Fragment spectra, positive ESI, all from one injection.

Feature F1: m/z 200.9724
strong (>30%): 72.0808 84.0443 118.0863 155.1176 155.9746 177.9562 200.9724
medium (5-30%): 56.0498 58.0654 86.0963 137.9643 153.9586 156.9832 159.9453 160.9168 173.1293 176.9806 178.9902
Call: Likely inorganic or metal-containing ion. This scan alone may not settle the call. Retention time: 75 s.

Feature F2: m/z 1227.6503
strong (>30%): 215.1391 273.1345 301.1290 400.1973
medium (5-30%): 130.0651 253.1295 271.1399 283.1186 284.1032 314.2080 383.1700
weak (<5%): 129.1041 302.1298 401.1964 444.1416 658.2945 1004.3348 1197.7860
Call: C60H87N14O14+; most likely C30H43N7O7 as [2M+H]+. No structure assigned. Class: Polypeptides. This ion alone may not settle the call. Retention time: 215 s.

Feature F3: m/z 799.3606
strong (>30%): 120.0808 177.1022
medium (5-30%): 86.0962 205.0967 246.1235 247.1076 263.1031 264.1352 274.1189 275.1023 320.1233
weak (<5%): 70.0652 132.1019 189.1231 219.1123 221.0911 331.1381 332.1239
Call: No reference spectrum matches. No formula scored well. Small ions: 120.0808 C8H10N+, 86.0962 C5H12N+. Commonly read as 120.0808 (phenylalanine immonium), 86.0962 (leucine or isoleucine immonium), though other structures fit. Retention time: 215 s.

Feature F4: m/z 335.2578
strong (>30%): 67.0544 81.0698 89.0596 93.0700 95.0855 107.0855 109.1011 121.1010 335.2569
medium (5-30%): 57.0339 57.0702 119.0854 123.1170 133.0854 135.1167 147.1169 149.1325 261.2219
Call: Assigned ions: 95.0855 C7H11+, 81.0698 C6H9+. A weak lead: MG 18:3, C21H36O4, [M+H-H2O]+. Retention time: 435 s.

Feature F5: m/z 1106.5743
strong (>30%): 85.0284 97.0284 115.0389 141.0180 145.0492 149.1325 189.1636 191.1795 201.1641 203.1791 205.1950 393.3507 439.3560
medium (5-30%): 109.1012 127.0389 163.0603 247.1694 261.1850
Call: Fragments: 203.1791 C15H23+, 191.1795 C14H23+. C53H88NO23+; most likely C53H84O23 as [M+NH4]+. No structure assigned. Class: Prenol lipids. Retention time: 280 s.
Candidates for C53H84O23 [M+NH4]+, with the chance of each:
- CC1(C)CCC2(C(=O)OC3OC(CO)C(O)C(O)C3O)CCC3(C)C(=CCC4C5(C)CCC(OC6OC(C(=O)O)C(O)C(OC7OC(CO)C(O)C(O)C7O)C6OC6OC(CO)C(O)C6O)C(C)(C)C5CCC43C)C2C1: 0.07
- Kalopanax-Saponin F, CC1(C)CCC2(C(=O)OC3OC(CO)C(O)C(O)C3O)CCC3(C)C(=CCC4C5(C)CCC(OC6OC(C(=O)O)C(O)C(OC7OC(CO)C(O)C(O)C7O)C6OC6OCC(O)C(O)C6O)C(C)(C)C5CCC43C)C2C1: 0.05
- Tarasaponin IV, CC1(C)CCC2(C(=O)OC3OC(CO)C(O)C(O)C3O)CCC3(C)C(=CCC4C5(C)CCC(OC6OC(C(=O)O)C(OC7OC(CO)C(O)C7O)C(O)C6OC6OC(CO)C(O)C(O)C6O)C(C)(C)C5CCC43C)C2C1: 0.04
- other: 0.84

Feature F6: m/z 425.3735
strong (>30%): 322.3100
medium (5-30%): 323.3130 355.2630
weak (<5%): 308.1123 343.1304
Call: Tentatively CCCCCCCCC=CCCCCCCCC(=O)NCCC[N+](C)(C)CC(=O)[O-] or a related isomer (C25H48N2O3, [M+H]+). Retention time: 421 s.
Candidates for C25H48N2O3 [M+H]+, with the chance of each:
- CCCCCCCCC=CCCCCCCCC(=O)NCCC[N+](C)(C)CC(=O)[O-]: 0.69
- other: 0.31

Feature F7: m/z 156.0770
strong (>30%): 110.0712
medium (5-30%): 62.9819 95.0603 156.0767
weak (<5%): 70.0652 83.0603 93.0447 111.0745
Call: Fragment formulas: 110.0712 C5H8N3+, 95.0603 C5H7N2+. Likely histidine, NC(Cc1c[nH]cn1)C(=O)O (C6H9N3O2, [M+H]+). Class: Carboxylic acids and derivatives. Retention time: 36 s.
Candidates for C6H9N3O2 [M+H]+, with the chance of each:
- histidine, NC(Cc1c[nH]cn1)C(=O)O: 0.89
- other: 0.11

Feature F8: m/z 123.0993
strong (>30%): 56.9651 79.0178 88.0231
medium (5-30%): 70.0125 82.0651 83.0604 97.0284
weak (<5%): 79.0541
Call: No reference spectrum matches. No formula scored well. Retention time: 450 s.

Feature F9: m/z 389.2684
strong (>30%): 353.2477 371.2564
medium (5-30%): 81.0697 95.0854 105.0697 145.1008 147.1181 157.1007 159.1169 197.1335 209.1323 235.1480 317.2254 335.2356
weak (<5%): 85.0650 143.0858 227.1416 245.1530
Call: Main product ions: 353.2477 C24H33O2+, 317.2254 C24H29+, 159.1169 C12H15+, 157.1007 C12H13+, 95.0854 C7H11+, 81.0697 C6H9+. Likely CC(CCC(=O)O)C1CCC2C3C(O)C(O)C4CC(O)CCC4(C)C3CC(O)C12C or a close isomer (C24H40O6, [M+H-2H2O]+). Class: Steroids and steroid derivatives. Retention time: 263 s.
Candidates, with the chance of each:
- 3beta,7alpha,12alpha-Trihydroxychol-5-en-24-oic Acid, CC(CCC(=O)O)C1CCC2C3C(O)C=C4CC(O)CCC4(C)C3CC(O)C12C as [M+H-H2O]+: 0.11
- CC(CCC(=O)O)C1CCC2C3C(O)C(O)C4CC(O)CCC4(C)C3CC(O)C12C as [M+H-2H2O]+: 0.05
- CC(CCC(=O)O)C1CCC2C3C(=O)C(O)C4CC(O)CCC4(C)C3CCC12C as [M+H-H2O]+: 0.04
- other: 0.80

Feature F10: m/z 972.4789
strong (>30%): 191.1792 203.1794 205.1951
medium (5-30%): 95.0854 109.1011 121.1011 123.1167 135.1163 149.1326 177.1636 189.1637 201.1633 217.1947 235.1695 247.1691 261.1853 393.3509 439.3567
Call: Main product ions: 439.3567 C30H47O2+, 205.1951 C15H25+, 203.1794 C15H23+, 201.1633 C15H21+, 191.1792 C14H23+, 189.1637 C14H21+. Tentatively CC1(C)CCC2(C(=O)OC3OC(CO)C(O)C(O)C3O)CCC3(C)C(=CCC4C5(C)CCC(OC6OC(C(=O)O)C(O)C7OC(O)(C(=O)O)C(OCC(=O)O)OC67)C(C)(C)C5CCC43C)C2C1 or a related isomer (C47H70O20, [M+NH4]+). Class: Prenol lipids. Retention time: 294 s.
Candidates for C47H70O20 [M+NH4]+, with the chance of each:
- CC1(C)CCC2(C(=O)OC3OC(CO)C(O)C(O)C3O)CCC3(C)C(=CCC4C5(C)CCC(OC6OC(C(=O)O)C7OC(O)(C(=O)O)C(OCC(=O)O)OC7C6O)C(C)(C)C5CCC43C)C2C1: 0.24
- CC1(C)CCC2(C(=O)OC3OC(CO)C(O)C(O)C3O)CCC3(C)C(=CCC4C5(C)CCC(OC6OC(C(=O)O)C(O)C7OC(O)(C(=O)O)C(OCC(=O)O)OC67)C(C)(C)C5CCC43C)C2C1: 0.07
- other: 0.69

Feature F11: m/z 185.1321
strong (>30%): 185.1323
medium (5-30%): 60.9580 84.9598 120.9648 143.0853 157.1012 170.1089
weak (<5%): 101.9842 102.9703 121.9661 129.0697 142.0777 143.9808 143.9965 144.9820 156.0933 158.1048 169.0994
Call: Fragments: 157.1012 C12H13+, 143.0853 C11H11+. Ion formula C14H17+; adduct and structure open. Retention time: 342 s.

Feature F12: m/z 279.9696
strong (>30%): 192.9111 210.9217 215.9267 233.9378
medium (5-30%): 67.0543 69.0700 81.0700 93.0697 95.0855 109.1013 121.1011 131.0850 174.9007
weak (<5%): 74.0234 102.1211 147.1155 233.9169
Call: Likely inorganic or metal-containing ion. Retention time: 458 s.

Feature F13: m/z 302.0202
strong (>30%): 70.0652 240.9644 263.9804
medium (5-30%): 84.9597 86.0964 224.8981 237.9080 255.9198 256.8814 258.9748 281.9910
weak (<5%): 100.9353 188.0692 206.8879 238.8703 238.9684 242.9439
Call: Likely inorganic or metal-containing ion. Retention time: 234 s.

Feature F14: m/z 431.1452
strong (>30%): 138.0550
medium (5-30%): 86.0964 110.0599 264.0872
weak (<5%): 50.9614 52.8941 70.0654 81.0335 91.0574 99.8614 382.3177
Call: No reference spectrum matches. Formula candidates: C21H23N2O8+ (score 0.45, explains 72%); C22H27N2O3S2+ (score 0.09, explains 78%). Small ions: 138.0550 C7H8NO2+, 110.0599 C6H8NO+, 86.0964 C5H12N+. Commonly read as 86.0964 (leucine or isoleucine immonium), though other structures fit. Retention time: 222 s.

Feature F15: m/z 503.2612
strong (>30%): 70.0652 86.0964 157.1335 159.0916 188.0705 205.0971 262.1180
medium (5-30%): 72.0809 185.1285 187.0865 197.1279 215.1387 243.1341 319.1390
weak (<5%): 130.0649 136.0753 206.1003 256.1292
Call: Assigned ions: 262.1180 C13H16N3O3+, 205.0971 C11H13N2O2+, 188.0705 C11H10NO2+, 159.0916 C10H11N2+, 157.1335 C8H17N2O+, 86.0964 C5H12N+. C24H35N6O6+; most likely C24H34N6O6 as [M+H]+. No structure assigned. Class: Polypeptides. Retention time: 203 s.
Candidates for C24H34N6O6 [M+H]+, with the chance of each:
- CC(C)CC(N)C(=O)NC(C)C(=O)NCC(=O)NCC(=O)NC(Cc1c[nH]c2ccccc12)C(=O)O: 0.14
- other: 0.86

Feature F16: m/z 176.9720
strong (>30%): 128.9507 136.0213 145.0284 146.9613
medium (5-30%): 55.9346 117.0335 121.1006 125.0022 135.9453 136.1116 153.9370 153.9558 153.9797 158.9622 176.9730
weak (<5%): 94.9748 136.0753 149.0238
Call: Likely inorganic or metal-containing ion. This scan alone may not settle the call. Retention time: 245 s.

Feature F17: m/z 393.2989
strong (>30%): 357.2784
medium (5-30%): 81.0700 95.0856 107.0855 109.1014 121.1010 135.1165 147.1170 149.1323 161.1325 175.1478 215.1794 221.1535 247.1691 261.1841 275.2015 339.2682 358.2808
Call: Tentatively Deoxycholic acid, CC(CCC(=O)O)C1CCC2C3CCC4CC(O)CCC4(C)C3CC(O)C12C or a related isomer (C24H40O4, [M+H]+). Class: Steroids and steroid derivatives. Retention time: 400 s.
Candidates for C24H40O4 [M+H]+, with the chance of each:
- Deoxycholic acid, CC(CCC(=O)O)C1CCC2C3CCC4CC(O)CCC4(C)C3CC(O)C12C: 0.38
- Hyodeoxycholic acid, CC(CCC(=O)O)C1CCC2C3CC(O)C4CC(O)CCC4(C)C3CCC12C: 0.11
- ChenoDeoxyCholic acid, CC(CCC(=O)O)C1CCC2C3C(O)CC4CC(O)CCC4(C)C3CCC12C: 0.11
- CC(CCC(=O)O)C1CCC2C3CCC4CC(O)CCC4(C)C3C(O)CC12C: 0.04
- other: 0.36

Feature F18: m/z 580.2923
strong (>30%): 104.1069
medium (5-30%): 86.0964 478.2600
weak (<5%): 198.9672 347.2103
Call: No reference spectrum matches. No formula scored well. Small ions: 104.1069 C5H14NO+, 86.0964 C5H12N+. Commonly read as 104.1069 (choline), though other structures fit. Retention time: 422 s.

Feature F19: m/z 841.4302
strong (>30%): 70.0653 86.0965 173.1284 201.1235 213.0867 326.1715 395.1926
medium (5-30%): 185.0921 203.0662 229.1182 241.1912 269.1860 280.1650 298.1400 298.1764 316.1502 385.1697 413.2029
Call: Assigned ions: 213.0867 C9H13N2O4+, 86.0965 C5H12N+. Best ion formula, uncertain: C37H61N8O14+. Retention time: 227 s.

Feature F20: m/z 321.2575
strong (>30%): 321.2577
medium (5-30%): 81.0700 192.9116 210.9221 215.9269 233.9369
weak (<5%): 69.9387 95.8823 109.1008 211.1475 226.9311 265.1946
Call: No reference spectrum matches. No formula scored well. Neutral losses: C4H8 to 265.1946. Small ions: 109.1008 C8H13+, 81.0700 C6H9+. Retention time: 392 s.

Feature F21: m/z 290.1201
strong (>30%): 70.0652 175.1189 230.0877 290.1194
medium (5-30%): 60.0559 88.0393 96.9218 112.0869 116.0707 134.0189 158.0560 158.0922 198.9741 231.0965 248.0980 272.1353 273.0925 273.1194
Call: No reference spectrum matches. No formula scored well. Small ions: 116.0707 C5H10NO2+, 88.0393 C3H6NO2+, 70.0652 C4H8N+. Commonly read as 70.0652 (proline immonium), though other structures fit. Retention time: 36 s.

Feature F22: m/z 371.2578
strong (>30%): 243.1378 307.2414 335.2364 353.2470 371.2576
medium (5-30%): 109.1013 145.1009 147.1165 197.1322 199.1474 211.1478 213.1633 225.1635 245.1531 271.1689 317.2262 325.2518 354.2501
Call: Ion formula C24H35O3+; adduct and structure open. Class: Steroids and steroid derivatives. This scan alone may not settle the call. Retention time: 315 s.

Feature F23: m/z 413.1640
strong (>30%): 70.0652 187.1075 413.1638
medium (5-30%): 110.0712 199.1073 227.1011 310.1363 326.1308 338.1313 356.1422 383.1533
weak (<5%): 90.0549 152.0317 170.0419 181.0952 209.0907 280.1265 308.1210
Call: Assigned ions: 187.1075 C8H15N2O3+, 70.0652 C4H8N+. Best ion formula, uncertain: C15H26N4NaO8+. Retention time: 45 s.
Candidates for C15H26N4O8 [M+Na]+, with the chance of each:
- CC(C)C(NC(=O)C(N)CO)C(=O)NC(CCC(=O)O)C(=O)NCC(=O)O (in silico): 0.13
- other: 0.87

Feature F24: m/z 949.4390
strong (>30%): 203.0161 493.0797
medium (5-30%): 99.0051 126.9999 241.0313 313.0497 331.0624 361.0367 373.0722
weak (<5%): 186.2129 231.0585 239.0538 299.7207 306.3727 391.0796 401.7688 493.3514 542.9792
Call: C46H70NaO19+; most likely C46H70O19 as [M+Na]+. No structure assigned. This ion alone may not settle the call. Retention time: 348 s.

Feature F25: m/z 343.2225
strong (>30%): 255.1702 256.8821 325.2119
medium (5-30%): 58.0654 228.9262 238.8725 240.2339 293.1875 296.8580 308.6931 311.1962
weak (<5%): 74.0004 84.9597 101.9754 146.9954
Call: Fragments: 325.2119 C17H29N2O4+, 311.1962 C16H27N2O4+, 255.1702 C13H23N2O3+, 58.0654 C3H8N+. C17H31N2O5+; most likely C17H30N2O5 as [M+H]+. No structure assigned. Retention time: 287 s.
Candidates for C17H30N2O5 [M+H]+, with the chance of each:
- CCCCC12CN3CC(C)(CN(C1)C3C(O)C(O)C(O)CO)C2=O: 0.21
- other: 0.79

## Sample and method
Source given for the study: Mammalia
Instrument: Q Exactive
Preparation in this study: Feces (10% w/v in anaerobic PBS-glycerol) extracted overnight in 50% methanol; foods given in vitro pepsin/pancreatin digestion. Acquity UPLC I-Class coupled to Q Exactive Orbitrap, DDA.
Material: in vitro digested food
Extract: 50% methanol
Method: LC-MS/MS, Q Exactive, DDA
Study: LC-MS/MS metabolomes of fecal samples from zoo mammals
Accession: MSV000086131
